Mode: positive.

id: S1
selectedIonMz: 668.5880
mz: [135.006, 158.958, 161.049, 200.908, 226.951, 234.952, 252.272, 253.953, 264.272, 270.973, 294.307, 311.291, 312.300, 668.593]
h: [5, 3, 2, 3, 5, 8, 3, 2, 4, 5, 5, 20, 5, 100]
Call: Ion formula probably C44H78NO3+. A better scan would help confirm this. RT = 640 s

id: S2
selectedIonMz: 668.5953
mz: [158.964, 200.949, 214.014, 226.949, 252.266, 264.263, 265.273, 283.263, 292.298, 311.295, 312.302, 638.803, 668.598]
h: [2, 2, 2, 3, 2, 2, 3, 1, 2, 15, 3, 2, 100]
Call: A weak lead: Cer 44:6;O2, C44H77NO3, [M+H]+. A better scan would help confirm this. RT = 641 s.
Annotated peaks: 252.266 C17H34N+; 283.263 C18H35O2+; 292.298 C20H38N+; 311.295 C20H39O2+; 668.598 C44H78NO3+ (precursor)

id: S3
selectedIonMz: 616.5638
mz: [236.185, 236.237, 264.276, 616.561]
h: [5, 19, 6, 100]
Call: A weak lead: Cer 40:4;O2, C40H73NO3, [M+H]+. A better scan would help confirm this. RT = 638 s.
Annotated peaks: 236.237 C16H30N+; 616.561 C40H74NO3+ (precursor)

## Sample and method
Source given for the study: animalia
Instrument: maXis
Preparation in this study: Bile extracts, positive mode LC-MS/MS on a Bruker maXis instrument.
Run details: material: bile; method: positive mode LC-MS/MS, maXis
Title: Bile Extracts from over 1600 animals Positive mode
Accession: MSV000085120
